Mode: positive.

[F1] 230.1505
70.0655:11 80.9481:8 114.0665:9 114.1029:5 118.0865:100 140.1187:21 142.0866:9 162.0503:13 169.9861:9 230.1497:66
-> Best ion formula, uncertain: C10H20N3O3+. Another ion of the same compound would help confirm this. Elutes at 0.2 min.
Peak assignments: 70.0655 C4H8N+; 114.0665 C4H8N3O+; 114.1029 C5H12N3+; 118.0865 C5H12NO2+; 140.1187 C7H14N3+ (loss of C3H6O3); 142.0866 C7H12NO2+ (loss of C3H8N2O); 230.1497 C10H20N3O3+ (precursor)

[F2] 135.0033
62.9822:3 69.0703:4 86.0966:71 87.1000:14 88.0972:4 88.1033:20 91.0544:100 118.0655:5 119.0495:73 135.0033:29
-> Not annotated. Elutes at 0.4 min.

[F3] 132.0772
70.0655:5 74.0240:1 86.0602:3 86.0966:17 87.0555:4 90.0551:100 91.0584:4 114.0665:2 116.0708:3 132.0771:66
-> Likely Creatine, CN(CC(=O)O)C(=N)N (C4H9N3O2, [M+H]+). Elutes at 0.3 min.
Peak assignments: 90.0551 C3H8NO2+ (loss of CH2N2); 132.0771 C4H10N3O2+ (precursor)
Possible structures for C4H9N3O2 [M+H]+ (probability): Creatine, CN(CC(=O)O)C(=N)N: 0.89; something else: 0.11

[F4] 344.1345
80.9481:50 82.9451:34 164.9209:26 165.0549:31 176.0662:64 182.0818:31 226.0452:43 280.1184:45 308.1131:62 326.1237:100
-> Likely N-Fructosyl tyrosine, O=C(O)C(Cc1ccc(O)cc1)NCC1(O)OC(CO)C(O)C1O or a close isomer (C15H21NO8, [M+H]+). Elutes at 0.4 min.
Peak assignments: 165.0549 C9H9O3+; 182.0818 C9H12NO3+; 280.1184 C14H18NO5+ (loss of CH2O2 + H2O); 308.1131 C15H18NO6+ (loss of 2 H2O); 326.1237 C15H20NO7+ (loss of H2O)
Possible structures for C15H21NO8 [M+H]+ (probability): N-Fructosyl tyrosine, O=C(O)C(Cc1ccc(O)cc1)NCC1(O)OC(CO)C(O)C1O: 0.25; N-(1-deoxy-fructopyranos-1-yl)-tyrosine betaine, O=C(O)C(Cc1ccc(O)cc1)NCC1(O)OCC(O)C(O)C1O: 0.17; O=C(O)C(Cc1ccc(O)cc1)NCC(=O)C(O)C(O)C(O)CO: 0.03; something else: 0.55

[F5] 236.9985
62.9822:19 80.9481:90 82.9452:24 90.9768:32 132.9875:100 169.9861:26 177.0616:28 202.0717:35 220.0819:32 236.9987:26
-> Unknown. Elutes at 0.3 min.

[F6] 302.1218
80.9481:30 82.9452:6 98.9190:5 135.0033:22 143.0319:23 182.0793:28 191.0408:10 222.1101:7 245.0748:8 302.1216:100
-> Ion formula C11H21NNaO7+; adduct and structure open. Elutes at 0.3 min.
Peak assignments: 143.0319 C4H8NaO4+; 182.0793 C7H13NNaO3+; 222.1101 C10H17NNaO3+ (loss of CH4O4); 302.1216 C11H21NNaO7+ (precursor)

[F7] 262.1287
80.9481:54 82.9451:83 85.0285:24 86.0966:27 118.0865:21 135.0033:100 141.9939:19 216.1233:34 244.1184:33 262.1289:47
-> Best ion formula, uncertain: C11H20NO6+. A better scan would help confirm this. Much of the strong signal is not assigned to this ion. Elutes at 0.4 min.

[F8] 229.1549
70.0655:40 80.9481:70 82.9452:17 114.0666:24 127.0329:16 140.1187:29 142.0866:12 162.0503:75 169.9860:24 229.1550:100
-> Best ion formula, uncertain: C11H21N2O3+. A better scan would help confirm this. Elutes at 0.3 min.

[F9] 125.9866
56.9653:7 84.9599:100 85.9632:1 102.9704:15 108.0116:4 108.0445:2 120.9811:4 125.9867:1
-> Probably not a sample metabolite as such: calcium adduct ion, CaC3H4NO2+. Elutes at 0.3 min.

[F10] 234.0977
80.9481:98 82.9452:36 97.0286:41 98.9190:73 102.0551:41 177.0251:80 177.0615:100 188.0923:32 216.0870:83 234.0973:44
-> Best ion formula, uncertain: C9H16NO6+. Another ion of the same compound would help confirm this. Elutes at 0.3 min.

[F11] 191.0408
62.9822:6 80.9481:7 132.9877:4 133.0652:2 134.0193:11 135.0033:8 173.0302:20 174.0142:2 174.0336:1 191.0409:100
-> Neutral losses: NH3 to 174.0142, H2O to 173.0302. Elutes at 0.3 min.

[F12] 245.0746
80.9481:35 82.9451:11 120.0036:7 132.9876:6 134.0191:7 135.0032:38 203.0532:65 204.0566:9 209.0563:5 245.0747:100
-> Best ion formula, uncertain: C7H14N2NaO6+. Elutes at 0.3 min.
Peak assignments: 132.9876 C2HN2O5+; 135.0032 C2H3N2O5+; 203.0532 C6H12NaO6+ (loss of CH2N2); 245.0747 C7H14N2NaO6+ (precursor)
Possible structures for C7H14N2O6 [M+Na]+ (probability): NC(=O)NC1OC(CO)C(O)C(O)C1O: 0.33; something else: 0.67

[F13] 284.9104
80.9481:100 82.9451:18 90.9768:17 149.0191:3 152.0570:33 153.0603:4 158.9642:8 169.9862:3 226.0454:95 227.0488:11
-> Probably not a sample metabolite as such: salt cluster ion, C3H3O6ClNa5+. Elutes at 0.4 min.

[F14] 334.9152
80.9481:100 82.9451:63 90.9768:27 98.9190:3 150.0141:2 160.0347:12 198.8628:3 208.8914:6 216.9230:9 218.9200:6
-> Reads as inorganic or metal-containing ion. Elutes at 0.2 min.

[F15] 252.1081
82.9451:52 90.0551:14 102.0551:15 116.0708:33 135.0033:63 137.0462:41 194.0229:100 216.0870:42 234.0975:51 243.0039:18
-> Likely formula C9H17NO7 ([M+H]+, ion C9H18NO7+). Much of the strong signal is not assigned to this ion. Elutes at 0.3 min.

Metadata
Sample origin: Homo sapiens
Acquired on: Q Exactive
Sample: material: serum
Title: U19 T1000 Serum Untargeted Metabolomics
Keywords: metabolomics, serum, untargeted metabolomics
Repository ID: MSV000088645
